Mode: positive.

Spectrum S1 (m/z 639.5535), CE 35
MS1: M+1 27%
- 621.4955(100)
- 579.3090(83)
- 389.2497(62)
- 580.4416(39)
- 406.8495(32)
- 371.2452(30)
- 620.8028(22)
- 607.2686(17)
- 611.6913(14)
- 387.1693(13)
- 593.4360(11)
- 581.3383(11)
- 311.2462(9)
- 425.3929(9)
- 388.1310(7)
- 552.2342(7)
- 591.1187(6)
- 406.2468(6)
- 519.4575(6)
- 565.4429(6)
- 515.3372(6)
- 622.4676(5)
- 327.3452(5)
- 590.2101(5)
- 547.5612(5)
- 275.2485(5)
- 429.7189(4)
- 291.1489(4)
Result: Best ion formula, uncertain: C39H75O6+. This scan alone may not settle the call. Much of the strong signal is not assigned to this ion. Eluted at 5595 s.

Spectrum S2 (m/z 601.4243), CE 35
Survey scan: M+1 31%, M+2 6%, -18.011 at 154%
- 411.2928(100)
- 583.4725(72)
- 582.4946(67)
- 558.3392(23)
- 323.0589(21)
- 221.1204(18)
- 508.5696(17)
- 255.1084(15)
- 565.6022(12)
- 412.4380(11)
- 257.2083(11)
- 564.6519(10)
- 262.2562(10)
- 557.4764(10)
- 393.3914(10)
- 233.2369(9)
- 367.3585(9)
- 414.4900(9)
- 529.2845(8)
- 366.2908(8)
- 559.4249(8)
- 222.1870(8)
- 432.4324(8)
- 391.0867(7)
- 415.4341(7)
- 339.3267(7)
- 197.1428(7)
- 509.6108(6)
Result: Best ion formula, uncertain: C40H57O4+. This scan alone may not settle the call. Much of the strong signal is not assigned to this ion. Eluted at 5632 s.

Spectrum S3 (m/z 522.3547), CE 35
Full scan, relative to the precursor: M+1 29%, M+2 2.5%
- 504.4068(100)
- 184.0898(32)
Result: Best ion formula, uncertain: C26H53NO7P+. This scan alone may not settle the call. Much of the strong signal is not assigned to this ion. Eluted at 5568 s.

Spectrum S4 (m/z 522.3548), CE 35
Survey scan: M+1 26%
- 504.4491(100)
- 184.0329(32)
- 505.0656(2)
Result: Best ion formula, uncertain: C26H53NO7P+. This scan alone may not settle the call. Much of the strong signal is not assigned to this ion. Eluted at 5590 s.

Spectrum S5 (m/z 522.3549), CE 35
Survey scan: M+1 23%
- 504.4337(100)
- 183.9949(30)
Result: Best ion formula, uncertain: C26H53NO7P+. This scan alone may not settle the call. Much of the strong signal is not assigned to this ion. Eluted at 5594 s.

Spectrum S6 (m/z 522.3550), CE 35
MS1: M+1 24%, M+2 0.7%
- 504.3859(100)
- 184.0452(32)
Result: Best ion formula, uncertain: C26H53NO7P+. This scan alone may not settle the call. Much of the strong signal is not assigned to this ion. Eluted at 5592 s.

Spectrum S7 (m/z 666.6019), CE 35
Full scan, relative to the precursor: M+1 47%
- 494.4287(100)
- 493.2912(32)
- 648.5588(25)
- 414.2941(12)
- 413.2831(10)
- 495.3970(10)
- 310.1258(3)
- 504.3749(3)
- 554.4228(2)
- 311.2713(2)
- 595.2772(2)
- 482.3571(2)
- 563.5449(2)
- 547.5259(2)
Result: Best ion formula, uncertain: C41H80NO5+. This scan alone may not settle the call. Eluted at 5604 s.

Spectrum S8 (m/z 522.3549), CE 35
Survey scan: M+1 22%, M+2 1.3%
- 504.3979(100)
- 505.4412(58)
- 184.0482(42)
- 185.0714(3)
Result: Best ion formula, uncertain: C26H53NO7P+. This scan alone may not settle the call. Much of the strong signal is not assigned to this ion. Eluted at 5583 s.

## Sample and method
Listed for the study as a whole: Petroselinum crispum, blank sample
Instrument: LTQ-FT (Thermo Fisher Scientific)
This injection: organism: Petroselinum crispum; tissue: shoot; treatment: cultivation shelf grown
Project: LC-MS analysis of parsley
Repository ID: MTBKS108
